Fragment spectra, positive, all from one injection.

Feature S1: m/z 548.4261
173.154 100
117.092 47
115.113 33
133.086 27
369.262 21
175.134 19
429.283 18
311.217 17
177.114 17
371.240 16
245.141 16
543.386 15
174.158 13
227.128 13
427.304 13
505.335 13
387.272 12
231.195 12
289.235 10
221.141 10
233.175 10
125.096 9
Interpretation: Low-mass fragments fit 125.096 C8H13O+, 117.092 C6H13O2+. No formula scored well. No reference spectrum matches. RT 490 s.

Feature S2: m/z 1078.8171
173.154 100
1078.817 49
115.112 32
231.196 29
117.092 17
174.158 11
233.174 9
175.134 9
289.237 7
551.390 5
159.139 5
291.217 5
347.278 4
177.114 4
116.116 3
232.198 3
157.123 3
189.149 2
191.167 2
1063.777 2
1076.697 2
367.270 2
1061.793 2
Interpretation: Low-mass fragments fit 173.154 C10H21O2+, 159.139 C9H19O2+, 117.092 C6H13O2+, 115.112 C7H15O+. No formula scored well. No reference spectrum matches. RT 491 s.

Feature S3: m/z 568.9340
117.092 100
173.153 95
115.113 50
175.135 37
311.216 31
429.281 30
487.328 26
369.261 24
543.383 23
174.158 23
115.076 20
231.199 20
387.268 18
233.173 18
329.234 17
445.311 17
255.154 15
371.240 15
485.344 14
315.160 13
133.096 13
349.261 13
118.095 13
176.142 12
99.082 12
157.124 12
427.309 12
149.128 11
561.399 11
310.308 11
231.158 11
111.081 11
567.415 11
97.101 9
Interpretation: Low-mass fragments fit 149.128 C6H17N2O2+, 117.092 C6H13O2+, 115.113 C7H15O+, 111.081 C7H11O+, 97.101 C7H13+. No formula scored well. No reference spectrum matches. RT 502 s.

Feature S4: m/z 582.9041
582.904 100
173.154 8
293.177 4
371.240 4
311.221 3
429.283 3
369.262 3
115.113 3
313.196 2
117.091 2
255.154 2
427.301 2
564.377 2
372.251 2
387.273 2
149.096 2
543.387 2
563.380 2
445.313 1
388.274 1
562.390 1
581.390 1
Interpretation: Low-mass fragments fit 149.096 C10H13O+, 115.113 C7H15O+. No formula scored well. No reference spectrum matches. RT 502 s.

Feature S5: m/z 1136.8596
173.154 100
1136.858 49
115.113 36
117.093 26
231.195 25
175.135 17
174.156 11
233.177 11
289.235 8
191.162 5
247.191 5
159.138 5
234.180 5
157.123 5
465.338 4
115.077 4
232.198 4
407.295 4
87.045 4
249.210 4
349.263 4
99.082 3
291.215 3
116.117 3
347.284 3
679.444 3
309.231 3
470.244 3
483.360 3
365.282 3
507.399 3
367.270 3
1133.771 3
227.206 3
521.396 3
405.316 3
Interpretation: Low-mass fragments fit 173.154 C10H21O2+, 115.113 C7H15O+. No formula scored well. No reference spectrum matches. RT 503 s.

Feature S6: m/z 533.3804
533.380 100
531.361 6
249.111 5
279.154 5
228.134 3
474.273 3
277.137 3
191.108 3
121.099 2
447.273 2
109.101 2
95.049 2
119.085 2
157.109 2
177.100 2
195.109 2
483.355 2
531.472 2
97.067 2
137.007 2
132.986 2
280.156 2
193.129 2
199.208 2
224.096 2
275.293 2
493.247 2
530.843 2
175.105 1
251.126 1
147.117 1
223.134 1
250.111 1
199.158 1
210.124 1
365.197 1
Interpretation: Composition C30H54NaO6+; not identified further. This ion alone may not settle the call. RT 506 s.

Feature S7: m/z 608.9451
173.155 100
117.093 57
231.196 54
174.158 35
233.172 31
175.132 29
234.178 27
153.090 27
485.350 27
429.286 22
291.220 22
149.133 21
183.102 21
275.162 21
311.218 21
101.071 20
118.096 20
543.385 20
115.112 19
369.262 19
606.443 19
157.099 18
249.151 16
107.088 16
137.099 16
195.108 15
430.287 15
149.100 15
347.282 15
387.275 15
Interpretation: Low-mass fragments fit 173.155 C10H21O2+, 149.133 C11H17+, 115.112 C7H15O+, 101.071 C4H9N2O+. No formula scored well. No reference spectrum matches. RT 507 s.

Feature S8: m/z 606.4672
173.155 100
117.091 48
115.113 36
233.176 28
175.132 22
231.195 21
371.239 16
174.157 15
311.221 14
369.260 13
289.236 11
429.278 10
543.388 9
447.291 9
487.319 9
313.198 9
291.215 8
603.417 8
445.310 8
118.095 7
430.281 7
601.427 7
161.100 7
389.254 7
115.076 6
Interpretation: Low-mass fragments fit 115.113 C7H15O+, 115.076 C6H11O2+. No formula scored well. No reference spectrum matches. RT 508 s.

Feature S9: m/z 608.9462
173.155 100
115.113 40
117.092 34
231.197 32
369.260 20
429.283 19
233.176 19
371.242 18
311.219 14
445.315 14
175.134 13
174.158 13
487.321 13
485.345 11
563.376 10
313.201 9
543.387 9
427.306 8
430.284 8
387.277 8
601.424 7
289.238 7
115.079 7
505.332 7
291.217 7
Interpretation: Low-mass fragments fit 173.155 C10H21O2+, 117.092 C6H13O2+, 115.113 C7H15O+. No formula scored well. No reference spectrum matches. RT 511 s.

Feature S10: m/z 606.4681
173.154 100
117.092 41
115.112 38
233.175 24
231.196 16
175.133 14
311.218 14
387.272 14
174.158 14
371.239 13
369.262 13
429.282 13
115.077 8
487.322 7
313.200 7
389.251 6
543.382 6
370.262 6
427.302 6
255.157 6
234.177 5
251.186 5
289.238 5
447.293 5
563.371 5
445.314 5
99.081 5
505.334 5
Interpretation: Low-mass fragments fit 173.154 C10H21O2+, 115.112 C7H15O+. No formula scored well. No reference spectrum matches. RT 511 s.

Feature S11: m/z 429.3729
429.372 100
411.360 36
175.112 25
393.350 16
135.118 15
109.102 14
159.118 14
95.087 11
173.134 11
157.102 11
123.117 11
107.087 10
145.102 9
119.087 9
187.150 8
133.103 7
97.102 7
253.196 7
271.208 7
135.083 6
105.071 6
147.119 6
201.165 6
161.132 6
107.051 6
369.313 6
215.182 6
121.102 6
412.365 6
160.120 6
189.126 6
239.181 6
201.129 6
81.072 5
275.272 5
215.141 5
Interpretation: Ion C29H49O2+, likely [M+H]+ of C29H48O2; structure open. Class: Steroids and steroid derivatives. Estimated probability 0.79. RT 512 s.
Candidates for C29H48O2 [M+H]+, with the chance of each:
  0.06 CCC(CCC(C)C1CCC2C3C(=O)C=C4CC(O)CCC4(C)C3CCC12C)C(C)C
  0.05 Stigmastane-3,6-dione, CCC(CCC(C)C1CCC2C3CC(=O)C4CC(=O)CCC4(C)C3CCC12C)C(C)C
  0.89 not listed
Peak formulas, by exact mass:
  105.071 C8H9+
  109.102 C8H13+
  119.087 C9H11+
  123.117 C9H15+
  145.102 C11H13+
  157.102 C12H13+
  161.132 C12H17+
  173.134 C13H17+
  175.112 C12H15O+
  189.126 C13H17O+
  201.129 C14H17O+
  201.165 C15H21+
  275.272 C20H35+
  369.313 C26H41O+ loss of C3H8O
  393.350 C29H45+ loss of 2 H2O
  411.360 C29H47O+ loss of H2O
  429.372 precursor

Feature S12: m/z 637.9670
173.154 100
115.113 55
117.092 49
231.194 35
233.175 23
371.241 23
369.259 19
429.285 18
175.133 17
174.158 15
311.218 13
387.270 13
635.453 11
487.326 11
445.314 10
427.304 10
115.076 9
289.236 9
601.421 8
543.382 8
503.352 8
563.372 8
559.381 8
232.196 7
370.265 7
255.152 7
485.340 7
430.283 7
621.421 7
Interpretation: Low-mass fragments fit 117.092 C6H13O2+, 115.076 C6H11O2+. No formula scored well. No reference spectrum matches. RT 517 s.

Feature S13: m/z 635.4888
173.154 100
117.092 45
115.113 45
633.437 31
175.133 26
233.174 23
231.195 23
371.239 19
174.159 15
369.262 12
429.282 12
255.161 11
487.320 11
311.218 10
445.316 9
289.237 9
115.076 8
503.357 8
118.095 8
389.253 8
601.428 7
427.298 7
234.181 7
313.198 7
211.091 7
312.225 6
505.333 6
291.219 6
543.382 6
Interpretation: Tentative composition C38H67O7+. This scan alone may not settle the call. Estimated probability 0.81. RT 518 s.
Peak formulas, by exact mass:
  115.076 C6H11O2+
  117.092 C6H13O2+
  173.154 C10H21O2+
  175.133 C9H19O3+
  231.195 C13H27O3+
  233.174 C12H25O4+
  255.161 C14H23O4+
  289.237 C16H33O4+
  369.262 C21H37O5+
  389.253 C20H37O7+
  429.282 C23H41O7+
  445.316 C24H45O7+

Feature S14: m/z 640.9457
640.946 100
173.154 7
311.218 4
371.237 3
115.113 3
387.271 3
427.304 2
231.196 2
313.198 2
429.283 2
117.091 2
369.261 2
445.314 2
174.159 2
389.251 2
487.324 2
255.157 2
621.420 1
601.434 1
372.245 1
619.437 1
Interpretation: Low-mass fragments fit 173.154 C10H21O2+, 115.113 C7H15O+. No formula scored well. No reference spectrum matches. RT 518 s.

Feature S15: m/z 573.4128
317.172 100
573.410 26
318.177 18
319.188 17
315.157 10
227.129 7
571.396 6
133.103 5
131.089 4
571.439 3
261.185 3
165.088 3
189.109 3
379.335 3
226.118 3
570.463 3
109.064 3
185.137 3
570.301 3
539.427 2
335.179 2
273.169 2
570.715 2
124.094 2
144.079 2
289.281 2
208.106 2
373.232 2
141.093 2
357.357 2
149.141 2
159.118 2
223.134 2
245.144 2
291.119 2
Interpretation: Ion C33H58NaO6+, likely [M+Na]+ of C33H58O6; structure open. Estimated probability 0.85. RT 518 s.
Peak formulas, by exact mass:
  227.129 C12H19O4+
  315.157 C17H24NaO4+
  317.172 C17H26NaO4+
  319.188 C17H28NaO4+
  573.410 precursor

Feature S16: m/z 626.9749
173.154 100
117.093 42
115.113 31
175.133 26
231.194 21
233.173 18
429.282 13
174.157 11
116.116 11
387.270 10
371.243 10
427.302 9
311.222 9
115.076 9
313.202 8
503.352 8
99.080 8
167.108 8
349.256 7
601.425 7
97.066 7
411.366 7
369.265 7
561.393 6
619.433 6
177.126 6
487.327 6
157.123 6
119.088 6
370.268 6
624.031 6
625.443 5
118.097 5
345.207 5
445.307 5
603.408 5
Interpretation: Low-mass fragments fit 173.154 C10H21O2+, 157.123 C9H17O2+, 115.076 C6H11O2+, 97.066 C6H9O+. No formula scored well. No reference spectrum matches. RT 519 s.

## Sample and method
Organism: Homo sapiens
MS platform: maXis
Study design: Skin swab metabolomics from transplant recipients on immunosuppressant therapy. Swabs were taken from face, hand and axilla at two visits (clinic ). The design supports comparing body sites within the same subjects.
Sample: time: clinic visit; method: reverse phase C18, ESI positive, maXis Impact HD; material: hand skin swab; clinical group: transplant recipients, chronic illness; extract: methanol 100%; treatment: immunosuppressant therapy after organ transplant; side: Right
Study: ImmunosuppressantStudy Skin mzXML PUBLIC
